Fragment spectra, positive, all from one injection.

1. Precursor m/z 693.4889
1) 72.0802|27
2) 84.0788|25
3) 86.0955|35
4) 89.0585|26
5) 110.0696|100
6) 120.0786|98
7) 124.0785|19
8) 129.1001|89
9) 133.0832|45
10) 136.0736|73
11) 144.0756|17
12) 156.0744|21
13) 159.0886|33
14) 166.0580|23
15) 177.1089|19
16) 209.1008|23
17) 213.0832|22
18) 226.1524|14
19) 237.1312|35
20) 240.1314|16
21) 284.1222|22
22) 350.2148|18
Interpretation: Low-mass fragments fit 89.0585 C4H9O2+, 86.0955 C5H12N+, 72.0802 C4H10N+. Commonly read as 89.0585 (polyethylene glycol unit), 86.0955 (leucine or isoleucine immonium), though other structures fit. tR 4.8 min.

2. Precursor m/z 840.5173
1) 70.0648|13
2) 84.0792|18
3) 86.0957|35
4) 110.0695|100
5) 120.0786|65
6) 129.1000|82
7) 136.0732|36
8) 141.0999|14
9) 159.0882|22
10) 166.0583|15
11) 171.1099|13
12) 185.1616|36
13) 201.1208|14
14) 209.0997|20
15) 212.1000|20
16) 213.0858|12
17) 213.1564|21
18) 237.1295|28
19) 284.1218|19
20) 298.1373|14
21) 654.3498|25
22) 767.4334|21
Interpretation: Low-mass fragments fit 86.0957 C5H12N+, 84.0792 C5H10N+, 70.0648 C4H8N+. Commonly read as 86.0957 (leucine or isoleucine immonium), 84.0792 (lysine or pipecolate immonium), though other structures fit. tR 4.8 min.

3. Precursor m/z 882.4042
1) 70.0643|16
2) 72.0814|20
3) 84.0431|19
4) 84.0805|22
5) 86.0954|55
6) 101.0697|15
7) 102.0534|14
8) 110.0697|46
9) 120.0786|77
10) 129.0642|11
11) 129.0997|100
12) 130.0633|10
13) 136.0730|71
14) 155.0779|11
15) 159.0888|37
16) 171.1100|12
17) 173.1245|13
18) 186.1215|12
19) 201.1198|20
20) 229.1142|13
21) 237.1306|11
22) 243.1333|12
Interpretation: Low-mass fragments fit 86.0954 C5H12N+, 84.0805 C5H10N+, 72.0814 C4H10N+. Commonly read as 86.0954 (leucine or isoleucine immonium), 84.0805 (lysine or pipecolate immonium), though other structures fit. tR 4.9 min.

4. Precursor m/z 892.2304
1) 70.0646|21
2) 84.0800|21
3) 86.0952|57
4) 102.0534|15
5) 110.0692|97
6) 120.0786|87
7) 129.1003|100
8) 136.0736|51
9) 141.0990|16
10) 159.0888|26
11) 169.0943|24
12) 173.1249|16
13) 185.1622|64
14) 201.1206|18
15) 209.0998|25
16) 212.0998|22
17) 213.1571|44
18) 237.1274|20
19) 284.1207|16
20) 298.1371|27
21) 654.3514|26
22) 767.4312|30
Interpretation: Low-mass fragments fit 86.0952 C5H12N+, 84.0800 C5H10N+, 70.0646 C4H8N+. Commonly read as 86.0952 (leucine or isoleucine immonium), 84.0800 (lysine or pipecolate immonium), 70.0646 (proline immonium), though other structures fit. tR 4.8 min.

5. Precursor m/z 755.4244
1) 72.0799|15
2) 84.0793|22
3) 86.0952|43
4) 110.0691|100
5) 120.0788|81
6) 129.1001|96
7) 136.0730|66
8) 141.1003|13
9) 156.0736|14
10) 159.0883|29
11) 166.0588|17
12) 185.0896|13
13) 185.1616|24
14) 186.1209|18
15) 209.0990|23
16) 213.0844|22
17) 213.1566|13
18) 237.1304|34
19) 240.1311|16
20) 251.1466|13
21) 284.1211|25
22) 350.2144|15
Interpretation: Low-mass fragments fit 86.0952 C5H12N+, 84.0793 C5H10N+, 72.0799 C4H10N+. Commonly read as 86.0952 (leucine or isoleucine immonium), 84.0793 (lysine or pipecolate immonium), though other structures fit. tR 4.8 min.

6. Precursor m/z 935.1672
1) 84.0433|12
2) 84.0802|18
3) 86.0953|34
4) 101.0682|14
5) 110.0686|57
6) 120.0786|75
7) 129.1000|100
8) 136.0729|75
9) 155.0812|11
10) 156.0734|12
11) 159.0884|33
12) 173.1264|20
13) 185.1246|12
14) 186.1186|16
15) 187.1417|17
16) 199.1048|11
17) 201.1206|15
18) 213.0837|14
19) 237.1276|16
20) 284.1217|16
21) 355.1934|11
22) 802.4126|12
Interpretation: Low-mass fragments fit 86.0953 C5H12N+, 84.0802 C5H10N+. Commonly read as 86.0953 (leucine or isoleucine immonium), 84.0802 (lysine or pipecolate immonium), though other structures fit. tR 4.9 min.

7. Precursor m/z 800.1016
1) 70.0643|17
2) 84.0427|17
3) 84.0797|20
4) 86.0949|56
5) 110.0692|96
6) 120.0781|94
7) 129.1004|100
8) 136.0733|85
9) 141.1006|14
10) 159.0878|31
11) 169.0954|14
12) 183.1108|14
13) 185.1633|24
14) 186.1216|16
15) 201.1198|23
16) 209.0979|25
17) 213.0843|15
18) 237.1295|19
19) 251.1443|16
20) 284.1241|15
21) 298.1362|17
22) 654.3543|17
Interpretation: Low-mass fragments fit 86.0949 C5H12N+, 84.0797 C5H10N+, 70.0643 C4H8N+. Commonly read as 86.0949 (leucine or isoleucine immonium), 84.0797 (lysine or pipecolate immonium), 70.0643 (proline immonium), though other structures fit. tR 4.8 min.

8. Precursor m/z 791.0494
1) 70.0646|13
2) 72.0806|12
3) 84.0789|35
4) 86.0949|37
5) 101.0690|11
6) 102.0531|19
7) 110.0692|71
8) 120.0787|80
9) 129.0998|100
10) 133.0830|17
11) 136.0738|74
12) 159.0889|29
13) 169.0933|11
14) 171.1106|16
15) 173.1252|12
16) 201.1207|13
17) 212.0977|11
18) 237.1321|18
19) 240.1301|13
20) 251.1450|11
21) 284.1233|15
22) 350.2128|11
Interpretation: Low-mass fragments fit 102.0531 C4H8NO2+, 86.0949 C5H12N+, 84.0789 C5H10N+. Commonly read as 86.0949 (leucine or isoleucine immonium), 84.0789 (lysine or pipecolate immonium), though other structures fit. tR 4.9 min.

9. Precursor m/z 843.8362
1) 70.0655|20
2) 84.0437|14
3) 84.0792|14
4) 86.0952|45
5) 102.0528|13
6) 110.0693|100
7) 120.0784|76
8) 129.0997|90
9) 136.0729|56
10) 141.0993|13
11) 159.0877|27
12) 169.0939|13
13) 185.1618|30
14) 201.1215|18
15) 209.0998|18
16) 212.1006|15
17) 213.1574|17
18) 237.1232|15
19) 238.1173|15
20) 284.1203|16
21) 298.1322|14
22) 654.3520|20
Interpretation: Low-mass fragments fit 86.0952 C5H12N+, 84.0792 C5H10N+, 70.0655 C4H8N+. Commonly read as 86.0952 (leucine or isoleucine immonium), 70.0655 (proline immonium), though other structures fit. tR 4.8 min.

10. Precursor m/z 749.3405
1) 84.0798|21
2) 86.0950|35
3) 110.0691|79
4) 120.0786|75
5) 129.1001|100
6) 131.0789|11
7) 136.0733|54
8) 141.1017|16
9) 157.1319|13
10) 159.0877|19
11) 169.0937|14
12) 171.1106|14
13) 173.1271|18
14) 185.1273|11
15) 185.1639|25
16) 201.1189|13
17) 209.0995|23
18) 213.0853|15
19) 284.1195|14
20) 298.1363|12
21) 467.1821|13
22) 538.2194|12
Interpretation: Low-mass fragments fit 86.0950 C5H12N+, 84.0798 C5H10N+. Commonly read as 86.0950 (leucine or isoleucine immonium), 84.0798 (lysine or pipecolate immonium), though other structures fit. tR 4.8 min.

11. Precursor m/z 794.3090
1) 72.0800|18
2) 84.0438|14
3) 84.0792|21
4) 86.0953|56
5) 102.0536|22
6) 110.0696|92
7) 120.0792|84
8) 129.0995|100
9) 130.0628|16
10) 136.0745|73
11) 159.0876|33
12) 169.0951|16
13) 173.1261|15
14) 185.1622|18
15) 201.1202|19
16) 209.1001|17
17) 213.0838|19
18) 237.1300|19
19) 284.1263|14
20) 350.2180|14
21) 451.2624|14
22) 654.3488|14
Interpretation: Low-mass fragments fit 102.0536 C4H8NO2+, 86.0953 C5H12N+, 84.0792 C5H10N+. Commonly read as 86.0953 (leucine or isoleucine immonium), 84.0792 (lysine or pipecolate immonium), though other structures fit. tR 4.9 min.

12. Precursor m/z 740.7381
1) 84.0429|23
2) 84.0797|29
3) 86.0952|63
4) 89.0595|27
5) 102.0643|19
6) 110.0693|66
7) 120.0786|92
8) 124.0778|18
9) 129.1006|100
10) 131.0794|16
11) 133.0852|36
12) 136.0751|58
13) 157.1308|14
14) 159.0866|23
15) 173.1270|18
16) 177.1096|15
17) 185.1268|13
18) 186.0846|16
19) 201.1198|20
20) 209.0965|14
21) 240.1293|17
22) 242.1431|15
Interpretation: Low-mass fragments fit 89.0595 C4H9O2+, 86.0952 C5H12N+, 84.0797 C5H10N+. Commonly read as 89.0595 (polyethylene glycol unit), 86.0952 (leucine or isoleucine immonium), 84.0797 (lysine or pipecolate immonium), though other structures fit. tR 4.9 min.

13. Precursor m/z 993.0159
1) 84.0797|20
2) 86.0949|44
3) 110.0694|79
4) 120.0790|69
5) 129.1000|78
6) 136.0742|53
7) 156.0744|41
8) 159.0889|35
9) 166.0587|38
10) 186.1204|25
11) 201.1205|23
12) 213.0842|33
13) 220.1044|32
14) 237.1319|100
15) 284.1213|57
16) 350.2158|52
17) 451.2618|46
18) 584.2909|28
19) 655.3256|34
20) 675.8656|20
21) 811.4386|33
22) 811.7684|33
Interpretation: Low-mass fragments fit 86.0949 C5H12N+, 84.0797 C5H10N+. Commonly read as 86.0949 (leucine or isoleucine immonium), 84.0797 (lysine or pipecolate immonium), though other structures fit. tR 4.8 min.

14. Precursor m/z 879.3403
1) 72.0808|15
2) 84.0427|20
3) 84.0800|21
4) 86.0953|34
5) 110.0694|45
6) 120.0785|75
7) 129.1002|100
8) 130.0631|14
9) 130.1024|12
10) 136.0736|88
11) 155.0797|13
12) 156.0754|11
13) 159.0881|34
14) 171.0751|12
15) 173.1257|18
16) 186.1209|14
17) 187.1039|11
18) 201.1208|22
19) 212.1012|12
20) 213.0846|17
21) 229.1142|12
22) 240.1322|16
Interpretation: Low-mass fragments fit 86.0953 C5H12N+, 84.0800 C5H10N+, 72.0808 C4H10N+. Commonly read as 86.0953 (leucine or isoleucine immonium), 84.0800 (lysine or pipecolate immonium), though other structures fit. tR 4.9 min.

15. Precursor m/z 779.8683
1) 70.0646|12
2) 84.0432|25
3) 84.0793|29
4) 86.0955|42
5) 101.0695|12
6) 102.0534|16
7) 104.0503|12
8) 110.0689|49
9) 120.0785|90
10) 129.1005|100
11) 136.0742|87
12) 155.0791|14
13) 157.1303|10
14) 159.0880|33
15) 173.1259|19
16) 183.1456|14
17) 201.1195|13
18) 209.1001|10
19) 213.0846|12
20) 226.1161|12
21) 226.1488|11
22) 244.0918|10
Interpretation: Low-mass fragments fit 102.0534 C4H8NO2+, 86.0955 C5H12N+, 84.0793 C5H10N+. Commonly read as 86.0955 (leucine or isoleucine immonium), 84.0793 (lysine or pipecolate immonium), though other structures fit. tR 4.9 min.

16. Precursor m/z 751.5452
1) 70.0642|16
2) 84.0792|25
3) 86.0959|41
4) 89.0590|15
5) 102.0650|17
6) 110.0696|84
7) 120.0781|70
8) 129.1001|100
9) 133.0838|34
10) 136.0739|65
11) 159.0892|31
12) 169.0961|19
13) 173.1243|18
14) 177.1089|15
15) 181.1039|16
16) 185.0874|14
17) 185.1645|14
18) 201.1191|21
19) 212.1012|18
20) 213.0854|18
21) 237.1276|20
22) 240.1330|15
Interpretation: Low-mass fragments fit 86.0959 C5H12N+, 84.0792 C5H10N+, 70.0642 C4H8N+. Commonly read as 86.0959 (leucine or isoleucine immonium), 84.0792 (lysine or pipecolate immonium), 70.0642 (proline immonium), though other structures fit. tR 4.9 min.

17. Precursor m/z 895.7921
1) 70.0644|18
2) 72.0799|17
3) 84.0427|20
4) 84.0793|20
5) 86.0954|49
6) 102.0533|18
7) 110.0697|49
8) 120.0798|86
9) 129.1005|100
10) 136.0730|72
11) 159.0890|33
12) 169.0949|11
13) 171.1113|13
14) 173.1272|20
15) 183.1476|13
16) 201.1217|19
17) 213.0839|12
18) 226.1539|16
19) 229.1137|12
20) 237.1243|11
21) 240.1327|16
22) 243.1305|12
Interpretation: Low-mass fragments fit 102.0533 C4H8NO2+, 86.0954 C5H12N+, 84.0793 C5H10N+. Commonly read as 86.0954 (leucine or isoleucine immonium), 84.0793 (lysine or pipecolate immonium), though other structures fit. tR 4.9 min.

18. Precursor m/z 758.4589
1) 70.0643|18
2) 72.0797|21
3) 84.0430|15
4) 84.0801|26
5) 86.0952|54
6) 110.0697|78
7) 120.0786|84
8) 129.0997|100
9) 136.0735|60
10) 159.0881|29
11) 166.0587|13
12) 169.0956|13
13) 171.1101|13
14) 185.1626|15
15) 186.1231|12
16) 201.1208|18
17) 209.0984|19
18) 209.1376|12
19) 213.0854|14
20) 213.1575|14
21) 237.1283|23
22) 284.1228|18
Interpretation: Low-mass fragments fit 86.0952 C5H12N+, 84.0801 C5H10N+, 72.0797 C4H10N+. Commonly read as 86.0952 (leucine or isoleucine immonium), 84.0801 (lysine or pipecolate immonium), though other structures fit. tR 4.9 min.

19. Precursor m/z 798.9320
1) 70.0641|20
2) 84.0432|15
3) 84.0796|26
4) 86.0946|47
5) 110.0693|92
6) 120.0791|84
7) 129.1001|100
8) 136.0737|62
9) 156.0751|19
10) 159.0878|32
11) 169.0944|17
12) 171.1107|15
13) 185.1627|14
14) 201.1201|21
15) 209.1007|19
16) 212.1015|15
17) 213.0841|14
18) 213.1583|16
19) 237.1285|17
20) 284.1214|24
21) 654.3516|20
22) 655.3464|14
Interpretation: Low-mass fragments fit 86.0946 C5H12N+, 84.0796 C5H10N+, 70.0641 C4H8N+. Commonly read as 86.0946 (leucine or isoleucine immonium), 84.0796 (lysine or pipecolate immonium), 70.0641 (proline immonium), though other structures fit. tR 4.9 min.

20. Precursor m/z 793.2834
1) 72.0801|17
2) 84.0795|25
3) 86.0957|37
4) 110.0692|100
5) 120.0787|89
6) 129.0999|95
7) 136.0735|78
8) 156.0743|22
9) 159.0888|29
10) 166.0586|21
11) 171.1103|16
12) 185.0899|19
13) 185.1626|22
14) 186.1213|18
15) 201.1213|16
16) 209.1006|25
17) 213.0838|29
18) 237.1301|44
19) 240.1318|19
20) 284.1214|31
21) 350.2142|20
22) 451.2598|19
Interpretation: Low-mass fragments fit 86.0957 C5H12N+, 84.0795 C5H10N+, 72.0801 C4H10N+. Commonly read as 86.0957 (leucine or isoleucine immonium), 84.0795 (lysine or pipecolate immonium), though other structures fit. tR 4.8 min.

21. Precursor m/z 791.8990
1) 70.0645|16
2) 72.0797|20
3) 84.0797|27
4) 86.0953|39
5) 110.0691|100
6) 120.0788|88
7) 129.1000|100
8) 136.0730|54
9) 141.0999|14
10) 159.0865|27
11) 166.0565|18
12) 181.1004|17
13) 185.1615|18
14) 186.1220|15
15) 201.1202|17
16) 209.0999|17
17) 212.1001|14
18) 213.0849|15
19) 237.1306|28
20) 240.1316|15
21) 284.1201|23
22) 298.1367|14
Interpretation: Low-mass fragments fit 86.0953 C5H12N+, 84.0797 C5H10N+, 72.0797 C4H10N+. Commonly read as 86.0953 (leucine or isoleucine immonium), 84.0797 (lysine or pipecolate immonium), though other structures fit. tR 4.9 min.

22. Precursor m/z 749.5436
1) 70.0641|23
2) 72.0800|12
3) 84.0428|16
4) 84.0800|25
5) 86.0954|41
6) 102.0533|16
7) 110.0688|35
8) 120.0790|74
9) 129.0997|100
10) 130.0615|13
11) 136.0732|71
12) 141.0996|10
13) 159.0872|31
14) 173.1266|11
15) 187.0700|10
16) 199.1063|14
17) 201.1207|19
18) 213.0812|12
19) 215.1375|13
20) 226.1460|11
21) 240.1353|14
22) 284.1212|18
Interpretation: Low-mass fragments fit 86.0954 C5H12N+, 84.0800 C5H10N+, 70.0641 C4H8N+. Commonly read as 86.0954 (leucine or isoleucine immonium), 84.0800 (lysine or pipecolate immonium), 70.0641 (proline immonium), though other structures fit. tR 4.9 min.

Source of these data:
Organism: Homo sapiens
Mass spectrometer: impact
Clinical group: inflammatory bowel disease
Material: intestinal biopsy
Tags: IBD, Biopsy, GNPS, metabolomics
Accession: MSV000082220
